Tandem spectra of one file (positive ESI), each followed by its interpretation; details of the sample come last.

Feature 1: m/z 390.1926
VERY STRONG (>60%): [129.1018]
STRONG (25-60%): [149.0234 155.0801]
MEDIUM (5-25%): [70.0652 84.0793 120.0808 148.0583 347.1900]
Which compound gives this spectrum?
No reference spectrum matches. Formula: undetermined. Small ions: 120.0808 C8H10N+, 84.0793 C5H10N+, 70.0652 C4H8N+. tR 2.9 min.

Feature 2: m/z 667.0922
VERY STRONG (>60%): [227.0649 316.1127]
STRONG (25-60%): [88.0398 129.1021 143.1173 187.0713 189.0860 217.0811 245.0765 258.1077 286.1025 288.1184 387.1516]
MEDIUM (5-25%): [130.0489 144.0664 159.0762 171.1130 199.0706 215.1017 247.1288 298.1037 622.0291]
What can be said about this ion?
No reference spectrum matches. Formula: undetermined. Small ions: 88.0398 C3H6NO2+. tR 3.0 min.

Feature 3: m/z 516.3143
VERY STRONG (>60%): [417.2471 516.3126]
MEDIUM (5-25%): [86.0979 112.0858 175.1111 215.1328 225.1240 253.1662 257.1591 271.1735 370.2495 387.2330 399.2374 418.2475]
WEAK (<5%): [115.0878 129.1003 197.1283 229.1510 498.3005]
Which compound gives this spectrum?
Likely formula C22H41N7O7 ([M+H]+, ion C22H42N7O7+). tR 3.1 min.
Assigned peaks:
  112.0858: C5H10N3+
  175.1111: C12H15O+
  197.1283: C10H17N2O2+
  225.1240: C11H17N2O3+
  257.1591: C11H21N4O3+
  387.2330: C16H31N6O5+ loss of C6H11NO2
  498.3005: C22H40N7O6+ loss of H2O
  516.3126: C22H42N7O7+ (precursor)

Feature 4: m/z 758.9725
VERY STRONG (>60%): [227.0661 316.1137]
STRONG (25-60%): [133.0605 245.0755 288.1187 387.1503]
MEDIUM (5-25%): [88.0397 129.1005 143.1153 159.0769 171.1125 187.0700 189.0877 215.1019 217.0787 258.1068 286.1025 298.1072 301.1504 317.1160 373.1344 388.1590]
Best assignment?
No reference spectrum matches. Formula: undetermined. Small ions: 88.0397 C3H6NO2+. tR 3.1 min.

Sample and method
Sample origin: Mus musculus
Mass spectrometer: impact
Preparation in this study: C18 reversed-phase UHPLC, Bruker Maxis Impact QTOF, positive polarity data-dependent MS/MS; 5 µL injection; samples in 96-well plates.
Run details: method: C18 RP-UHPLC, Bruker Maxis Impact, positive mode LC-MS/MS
Tags: GNPS, Metabolomics, mus musculus
Accession: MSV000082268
